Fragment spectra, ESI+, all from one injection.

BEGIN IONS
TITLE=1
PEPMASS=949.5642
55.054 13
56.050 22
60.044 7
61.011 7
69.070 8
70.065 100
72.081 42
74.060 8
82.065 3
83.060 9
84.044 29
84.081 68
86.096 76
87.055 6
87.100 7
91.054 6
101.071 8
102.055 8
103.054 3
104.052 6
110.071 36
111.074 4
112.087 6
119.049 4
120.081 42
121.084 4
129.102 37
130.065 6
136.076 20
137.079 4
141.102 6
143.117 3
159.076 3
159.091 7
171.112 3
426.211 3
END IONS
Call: Low-mass fragments fit 159.091 C10H11N2+, 136.076 C8H10NO+, 130.065 C9H8N+, 129.102 C6H13N2O+, 120.081 C8H10N+, 112.087 C5H10N3+, 110.071 C5H8N3+, 102.055 C4H8NO2+, 101.071 C4H9N2O+, 91.054 C7H7+, 87.055 C3H7N2O+, 86.096 C5H12N+, 84.081 C5H10N+, 84.044 C4H6NO+, 83.060 C4H7N2+, 74.060 C3H8NO+, 72.081 C4H10N+, 70.065 C4H8N+, 69.070 C5H9+, 60.044 C2H6NO+, 56.050 C3H6N+, 55.054 C4H7+. Possible markers: 136.076 (tyrosine immonium), 120.081 (phenylalanine immonium), 110.071 (histidine immonium). Formula: undetermined. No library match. It comes off at 305 s.

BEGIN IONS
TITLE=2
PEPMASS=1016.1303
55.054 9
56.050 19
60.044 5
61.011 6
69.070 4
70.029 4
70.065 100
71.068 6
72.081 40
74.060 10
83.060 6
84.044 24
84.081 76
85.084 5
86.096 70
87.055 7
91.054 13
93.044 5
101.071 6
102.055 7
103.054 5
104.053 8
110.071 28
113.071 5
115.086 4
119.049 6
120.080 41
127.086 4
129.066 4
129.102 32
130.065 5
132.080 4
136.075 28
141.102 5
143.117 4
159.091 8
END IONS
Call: Low-mass fragments fit 159.091 C10H11N2+, 136.075 C8H10NO+, 130.065 C9H8N+, 129.102 C6H13N2O+, 120.080 C8H10N+, 110.071 C5H8N3+, 102.055 C4H8NO2+, 101.071 C4H9N2O+, 93.044 C5H5N2+, 91.054 C7H7+, 87.055 C3H7N2O+, 86.096 C5H12N+, 84.081 C5H10N+, 84.044 C4H6NO+, 83.060 C4H7N2+, 74.060 C3H8NO+, 72.081 C4H10N+, 70.065 C4H8N+, 60.044 C2H6NO+, 56.050 C3H6N+, 55.054 C4H7+. Possible markers: 136.075 (tyrosine immonium), 120.080 (phenylalanine immonium), 110.071 (histidine immonium). Formula: undetermined. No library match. It comes off at 307 s.

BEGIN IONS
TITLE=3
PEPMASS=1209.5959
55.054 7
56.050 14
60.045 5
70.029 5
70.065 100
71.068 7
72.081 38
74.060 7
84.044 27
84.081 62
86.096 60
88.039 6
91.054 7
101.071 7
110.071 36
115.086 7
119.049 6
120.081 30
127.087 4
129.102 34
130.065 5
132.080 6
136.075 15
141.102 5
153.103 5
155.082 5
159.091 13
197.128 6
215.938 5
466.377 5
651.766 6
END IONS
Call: Low-mass fragments fit 159.091 C10H11N2+, 153.103 C8H13N2O+, 141.102 C7H13N2O+, 132.080 C9H10N+, 129.102 C6H13N2O+, 120.081 C8H10N+, 115.086 C5H11N2O+, 110.071 C5H8N3+, 101.071 C4H9N2O+, 91.054 C7H7+, 88.039 C3H6NO2+, 86.096 C5H12N+, 84.081 C5H10N+, 84.044 C4H6NO+, 74.060 C3H8NO+, 72.081 C4H10N+, 70.065 C4H8N+, 70.029 C3H4NO+, 60.045 C2H6NO+, 56.050 C3H6N+, 55.054 C4H7+. Possible markers: 120.081 (phenylalanine immonium), 110.071 (histidine immonium), 86.096 (leucine or isoleucine immonium). Formula: undetermined. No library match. It comes off at 304 s.

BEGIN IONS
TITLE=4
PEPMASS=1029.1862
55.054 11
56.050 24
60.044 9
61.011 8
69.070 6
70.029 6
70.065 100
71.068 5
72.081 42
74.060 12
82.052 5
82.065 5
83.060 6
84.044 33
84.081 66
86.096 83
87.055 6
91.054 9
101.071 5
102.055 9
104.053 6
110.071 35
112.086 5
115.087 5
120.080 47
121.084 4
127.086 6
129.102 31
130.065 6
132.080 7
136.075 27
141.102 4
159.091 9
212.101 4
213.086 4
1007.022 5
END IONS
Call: Low-mass fragments fit 159.091 C10H11N2+, 136.075 C8H10NO+, 132.080 C9H10N+, 130.065 C9H8N+, 129.102 C6H13N2O+, 120.080 C8H10N+, 115.087 C5H11N2O+, 110.071 C5H8N3+, 102.055 C4H8NO2+, 91.054 C7H7+, 87.055 C3H7N2O+, 86.096 C5H12N+, 84.081 C5H10N+, 84.044 C4H6NO+, 83.060 C4H7N2+, 74.060 C3H8NO+, 72.081 C4H10N+, 70.065 C4H8N+, 70.029 C3H4NO+, 69.070 C5H9+, 60.044 C2H6NO+, 56.050 C3H6N+, 55.054 C4H7+. Possible markers: 136.075 (tyrosine immonium), 120.080 (phenylalanine immonium), 110.071 (histidine immonium). Formula: undetermined. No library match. It comes off at 306 s.

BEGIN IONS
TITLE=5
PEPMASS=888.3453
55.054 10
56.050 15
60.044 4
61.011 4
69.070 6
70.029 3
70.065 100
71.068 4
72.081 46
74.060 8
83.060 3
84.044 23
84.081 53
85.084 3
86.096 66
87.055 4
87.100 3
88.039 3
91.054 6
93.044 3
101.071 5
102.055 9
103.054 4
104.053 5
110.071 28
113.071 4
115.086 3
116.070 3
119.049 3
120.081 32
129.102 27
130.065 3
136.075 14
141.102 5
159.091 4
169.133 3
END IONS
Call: Low-mass fragments fit 136.075 C8H10NO+, 129.102 C6H13N2O+, 120.081 C8H10N+, 110.071 C5H8N3+, 102.055 C4H8NO2+, 101.071 C4H9N2O+, 91.054 C7H7+, 86.096 C5H12N+, 84.081 C5H10N+, 84.044 C4H6NO+, 74.060 C3H8NO+, 72.081 C4H10N+, 70.065 C4H8N+, 69.070 C5H9+, 56.050 C3H6N+, 55.054 C4H7+. Possible markers: 120.081 (phenylalanine immonium), 110.071 (histidine immonium), 86.096 (leucine or isoleucine immonium). Formula: undetermined. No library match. It comes off at 308 s.

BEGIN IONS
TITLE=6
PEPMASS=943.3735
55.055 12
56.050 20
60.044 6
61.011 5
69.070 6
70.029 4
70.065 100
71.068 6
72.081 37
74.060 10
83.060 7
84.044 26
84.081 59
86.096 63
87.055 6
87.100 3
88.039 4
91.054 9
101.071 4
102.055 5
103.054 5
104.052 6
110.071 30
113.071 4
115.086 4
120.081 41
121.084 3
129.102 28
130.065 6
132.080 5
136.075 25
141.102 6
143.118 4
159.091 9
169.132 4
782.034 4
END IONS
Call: Low-mass fragments fit 159.091 C10H11N2+, 141.102 C7H13N2O+, 136.075 C8H10NO+, 130.065 C9H8N+, 129.102 C6H13N2O+, 120.081 C8H10N+, 110.071 C5H8N3+, 102.055 C4H8NO2+, 91.054 C7H7+, 87.055 C3H7N2O+, 86.096 C5H12N+, 84.081 C5H10N+, 84.044 C4H6NO+, 83.060 C4H7N2+, 74.060 C3H8NO+, 72.081 C4H10N+, 70.065 C4H8N+, 69.070 C5H9+, 60.044 C2H6NO+, 56.050 C3H6N+, 55.055 C4H7+. Possible markers: 136.075 (tyrosine immonium), 120.081 (phenylalanine immonium), 110.071 (histidine immonium). Formula: undetermined. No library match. It comes off at 308 s.

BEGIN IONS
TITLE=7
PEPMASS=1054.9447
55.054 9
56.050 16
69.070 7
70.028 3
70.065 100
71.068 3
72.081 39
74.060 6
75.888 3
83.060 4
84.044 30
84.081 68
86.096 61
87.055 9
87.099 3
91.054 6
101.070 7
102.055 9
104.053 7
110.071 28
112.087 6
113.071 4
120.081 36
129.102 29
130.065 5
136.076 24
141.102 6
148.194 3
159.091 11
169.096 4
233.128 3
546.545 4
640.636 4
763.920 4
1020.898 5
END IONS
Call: Low-mass fragments fit 159.091 C10H11N2+, 141.102 C7H13N2O+, 136.076 C8H10NO+, 130.065 C9H8N+, 129.102 C6H13N2O+, 120.081 C8H10N+, 112.087 C5H10N3+, 110.071 C5H8N3+, 102.055 C4H8NO2+, 101.070 C4H9N2O+, 91.054 C7H7+, 87.055 C3H7N2O+, 86.096 C5H12N+, 84.081 C5H10N+, 84.044 C4H6NO+, 74.060 C3H8NO+, 72.081 C4H10N+, 70.065 C4H8N+, 69.070 C5H9+, 56.050 C3H6N+, 55.054 C4H7+. Possible markers: 136.076 (tyrosine immonium), 120.081 (phenylalanine immonium), 110.071 (histidine immonium). Formula: undetermined. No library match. It comes off at 308 s.

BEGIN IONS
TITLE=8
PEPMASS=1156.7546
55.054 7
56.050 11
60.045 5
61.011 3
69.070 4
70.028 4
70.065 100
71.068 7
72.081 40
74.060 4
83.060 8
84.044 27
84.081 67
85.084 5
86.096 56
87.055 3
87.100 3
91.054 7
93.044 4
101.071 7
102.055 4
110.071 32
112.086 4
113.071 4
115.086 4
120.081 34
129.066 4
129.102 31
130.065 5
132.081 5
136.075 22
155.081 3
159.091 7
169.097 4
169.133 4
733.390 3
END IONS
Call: Low-mass fragments fit 159.091 C10H11N2+, 136.075 C8H10NO+, 129.102 C6H13N2O+, 120.081 C8H10N+, 110.071 C5H8N3+, 101.071 C4H9N2O+, 91.054 C7H7+, 86.096 C5H12N+, 84.081 C5H10N+, 84.044 C4H6NO+, 83.060 C4H7N2+, 72.081 C4H10N+, 70.065 C4H8N+, 60.045 C2H6NO+, 56.050 C3H6N+, 55.054 C4H7+. Possible markers: 136.075 (tyrosine immonium), 120.081 (phenylalanine immonium), 110.071 (histidine immonium). Formula: undetermined. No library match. It comes off at 305 s.

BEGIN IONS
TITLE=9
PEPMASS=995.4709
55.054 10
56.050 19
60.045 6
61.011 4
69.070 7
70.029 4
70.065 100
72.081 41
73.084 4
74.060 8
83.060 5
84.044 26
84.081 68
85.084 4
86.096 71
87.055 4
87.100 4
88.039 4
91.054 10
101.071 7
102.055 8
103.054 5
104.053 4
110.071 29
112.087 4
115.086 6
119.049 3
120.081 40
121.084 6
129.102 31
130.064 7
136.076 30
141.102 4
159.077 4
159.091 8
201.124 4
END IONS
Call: Low-mass fragments fit 159.091 C10H11N2+, 136.076 C8H10NO+, 130.064 C9H8N+, 129.102 C6H13N2O+, 120.081 C8H10N+, 115.086 C5H11N2O+, 110.071 C5H8N3+, 103.054 C8H7+, 102.055 C4H8NO2+, 101.071 C4H9N2O+, 91.054 C7H7+, 86.096 C5H12N+, 84.081 C5H10N+, 84.044 C4H6NO+, 74.060 C3H8NO+, 72.081 C4H10N+, 70.065 C4H8N+, 69.070 C5H9+, 60.045 C2H6NO+, 56.050 C3H6N+, 55.054 C4H7+. Possible markers: 136.076 (tyrosine immonium), 120.081 (phenylalanine immonium), 110.071 (histidine immonium). Formula: undetermined. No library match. It comes off at 307 s.

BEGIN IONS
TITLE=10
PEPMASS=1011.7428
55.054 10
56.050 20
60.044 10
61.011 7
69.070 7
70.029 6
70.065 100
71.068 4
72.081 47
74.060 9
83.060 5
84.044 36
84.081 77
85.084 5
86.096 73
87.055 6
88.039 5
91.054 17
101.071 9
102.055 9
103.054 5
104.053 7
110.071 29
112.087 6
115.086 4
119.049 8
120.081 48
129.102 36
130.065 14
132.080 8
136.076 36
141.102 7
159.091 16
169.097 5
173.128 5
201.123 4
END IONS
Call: Low-mass fragments fit 159.091 C10H11N2+, 141.102 C7H13N2O+, 136.076 C8H10NO+, 132.080 C9H10N+, 130.065 C9H8N+, 129.102 C6H13N2O+, 120.081 C8H10N+, 112.087 C5H10N3+, 110.071 C5H8N3+, 102.055 C4H8NO2+, 101.071 C4H9N2O+, 91.054 C7H7+, 87.055 C3H7N2O+, 86.096 C5H12N+, 84.081 C5H10N+, 84.044 C4H6NO+, 74.060 C3H8NO+, 72.081 C4H10N+, 70.065 C4H8N+, 70.029 C3H4NO+, 69.070 C5H9+, 60.044 C2H6NO+, 56.050 C3H6N+, 55.054 C4H7+. Possible markers: 159.091 (tryptophan immonium), 136.076 (tyrosine immonium), 120.081 (phenylalanine immonium). Formula: undetermined. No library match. It comes off at 305 s.

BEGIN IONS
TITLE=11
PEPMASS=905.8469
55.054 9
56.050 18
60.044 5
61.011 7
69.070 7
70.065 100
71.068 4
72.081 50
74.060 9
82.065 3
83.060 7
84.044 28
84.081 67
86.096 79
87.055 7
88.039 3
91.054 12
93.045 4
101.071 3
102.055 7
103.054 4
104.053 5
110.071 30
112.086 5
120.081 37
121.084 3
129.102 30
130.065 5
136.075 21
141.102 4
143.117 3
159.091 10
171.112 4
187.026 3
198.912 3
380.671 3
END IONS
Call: Low-mass fragments fit 159.091 C10H11N2+, 136.075 C8H10NO+, 120.081 C8H10N+, 112.086 C5H10N3+, 110.071 C5H8N3+, 102.055 C4H8NO2+, 91.054 C7H7+, 87.055 C3H7N2O+, 86.096 C5H12N+, 84.081 C5H10N+, 84.044 C4H6NO+, 83.060 C4H7N2+, 74.060 C3H8NO+, 72.081 C4H10N+, 70.065 C4H8N+, 69.070 C5H9+, 56.050 C3H6N+, 55.054 C4H7+. Possible markers: 136.075 (tyrosine immonium), 120.081 (phenylalanine immonium), 110.071 (histidine immonium). Formula: undetermined. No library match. It comes off at 308 s.

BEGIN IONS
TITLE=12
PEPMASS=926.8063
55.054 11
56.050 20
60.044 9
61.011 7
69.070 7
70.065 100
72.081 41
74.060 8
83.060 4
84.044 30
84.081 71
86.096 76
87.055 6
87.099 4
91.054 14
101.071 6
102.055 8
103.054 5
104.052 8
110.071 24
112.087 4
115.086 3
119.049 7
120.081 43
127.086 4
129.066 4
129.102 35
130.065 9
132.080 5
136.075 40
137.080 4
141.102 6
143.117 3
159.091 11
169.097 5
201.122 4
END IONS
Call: Low-mass fragments fit 159.091 C10H11N2+, 141.102 C7H13N2O+, 136.075 C8H10NO+, 130.065 C9H8N+, 129.102 C6H13N2O+, 120.081 C8H10N+, 110.071 C5H8N3+, 102.055 C4H8NO2+, 101.071 C4H9N2O+, 91.054 C7H7+, 87.055 C3H7N2O+, 86.096 C5H12N+, 84.081 C5H10N+, 84.044 C4H6NO+, 74.060 C3H8NO+, 72.081 C4H10N+, 70.065 C4H8N+, 69.070 C5H9+, 60.044 C2H6NO+, 56.050 C3H6N+, 55.054 C4H7+. Possible markers: 136.075 (tyrosine immonium), 120.081 (phenylalanine immonium), 110.071 (histidine immonium). Formula: undetermined. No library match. It comes off at 305 s.

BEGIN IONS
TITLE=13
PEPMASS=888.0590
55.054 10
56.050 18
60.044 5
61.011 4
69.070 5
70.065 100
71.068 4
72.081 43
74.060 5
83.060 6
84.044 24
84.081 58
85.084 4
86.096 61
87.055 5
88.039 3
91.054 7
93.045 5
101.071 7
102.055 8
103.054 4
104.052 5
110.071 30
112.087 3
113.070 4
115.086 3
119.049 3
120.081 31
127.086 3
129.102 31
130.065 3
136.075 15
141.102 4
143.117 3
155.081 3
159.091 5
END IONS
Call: Low-mass fragments fit 159.091 C10H11N2+, 136.075 C8H10NO+, 129.102 C6H13N2O+, 120.081 C8H10N+, 110.071 C5H8N3+, 102.055 C4H8NO2+, 101.071 C4H9N2O+, 91.054 C7H7+, 87.055 C3H7N2O+, 86.096 C5H12N+, 84.081 C5H10N+, 84.044 C4H6NO+, 83.060 C4H7N2+, 74.060 C3H8NO+, 72.081 C4H10N+, 70.065 C4H8N+, 69.070 C5H9+, 56.050 C3H6N+, 55.054 C4H7+. Possible markers: 136.075 (tyrosine immonium), 120.081 (phenylalanine immonium), 110.071 (histidine immonium). Formula: undetermined. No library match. It comes off at 306 s.

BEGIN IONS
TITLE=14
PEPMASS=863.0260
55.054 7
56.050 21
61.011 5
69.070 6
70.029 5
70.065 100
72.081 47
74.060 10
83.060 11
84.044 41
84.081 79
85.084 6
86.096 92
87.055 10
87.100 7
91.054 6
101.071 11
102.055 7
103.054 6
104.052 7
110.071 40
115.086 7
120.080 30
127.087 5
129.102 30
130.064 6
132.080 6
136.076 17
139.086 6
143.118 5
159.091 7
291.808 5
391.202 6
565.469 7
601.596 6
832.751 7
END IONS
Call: Low-mass fragments fit 159.091 C10H11N2+, 143.118 C7H15N2O+, 136.076 C8H10NO+, 132.080 C9H10N+, 129.102 C6H13N2O+, 120.080 C8H10N+, 115.086 C5H11N2O+, 110.071 C5H8N3+, 103.054 C8H7+, 102.055 C4H8NO2+, 101.071 C4H9N2O+, 91.054 C7H7+, 87.055 C3H7N2O+, 86.096 C5H12N+, 84.081 C5H10N+, 84.044 C4H6NO+, 83.060 C4H7N2+, 74.060 C3H8NO+, 72.081 C4H10N+, 70.065 C4H8N+, 70.029 C3H4NO+, 69.070 C5H9+, 56.050 C3H6N+, 55.054 C4H7+. Possible markers: 136.076 (tyrosine immonium), 120.080 (phenylalanine immonium), 110.071 (histidine immonium). Formula: undetermined. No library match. It comes off at 307 s.

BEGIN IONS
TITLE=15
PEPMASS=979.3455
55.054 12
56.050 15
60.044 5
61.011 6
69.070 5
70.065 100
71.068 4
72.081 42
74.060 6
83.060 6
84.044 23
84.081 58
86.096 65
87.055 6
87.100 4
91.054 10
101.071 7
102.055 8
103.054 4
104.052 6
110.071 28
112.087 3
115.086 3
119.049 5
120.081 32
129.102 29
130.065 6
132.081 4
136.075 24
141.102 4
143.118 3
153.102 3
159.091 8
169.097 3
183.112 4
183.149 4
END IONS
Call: Low-mass fragments fit 159.091 C10H11N2+, 136.075 C8H10NO+, 130.065 C9H8N+, 129.102 C6H13N2O+, 120.081 C8H10N+, 110.071 C5H8N3+, 102.055 C4H8NO2+, 101.071 C4H9N2O+, 91.054 C7H7+, 87.055 C3H7N2O+, 86.096 C5H12N+, 84.081 C5H10N+, 84.044 C4H6NO+, 83.060 C4H7N2+, 74.060 C3H8NO+, 72.081 C4H10N+, 70.065 C4H8N+, 69.070 C5H9+, 56.050 C3H6N+, 55.054 C4H7+. Possible markers: 136.075 (tyrosine immonium), 120.081 (phenylalanine immonium), 110.071 (histidine immonium). Formula: undetermined. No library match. It comes off at 308 s.

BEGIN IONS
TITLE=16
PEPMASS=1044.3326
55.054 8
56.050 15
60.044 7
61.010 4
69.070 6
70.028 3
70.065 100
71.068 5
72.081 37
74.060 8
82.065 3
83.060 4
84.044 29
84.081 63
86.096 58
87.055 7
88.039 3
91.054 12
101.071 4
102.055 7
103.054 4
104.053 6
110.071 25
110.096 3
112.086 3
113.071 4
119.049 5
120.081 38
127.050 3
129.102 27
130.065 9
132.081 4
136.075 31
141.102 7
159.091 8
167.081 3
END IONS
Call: Low-mass fragments fit 159.091 C10H11N2+, 136.075 C8H10NO+, 130.065 C9H8N+, 129.102 C6H13N2O+, 120.081 C8H10N+, 102.055 C4H8NO2+, 91.054 C7H7+, 87.055 C3H7N2O+, 86.096 C5H12N+, 84.081 C5H10N+, 84.044 C4H6NO+, 74.060 C3H8NO+, 72.081 C4H10N+, 70.065 C4H8N+, 69.070 C5H9+, 60.044 C2H6NO+, 56.050 C3H6N+, 55.054 C4H7+. Possible markers: 136.075 (tyrosine immonium), 120.081 (phenylalanine immonium), 86.096 (leucine or isoleucine immonium). Formula: undetermined. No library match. It comes off at 307 s.

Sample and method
Source: Mus musculus
Mass spectrometer: Q Exactive
This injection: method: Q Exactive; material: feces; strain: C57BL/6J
Title: Hyperglycemic Gut Antibiotic Resilience
Tags: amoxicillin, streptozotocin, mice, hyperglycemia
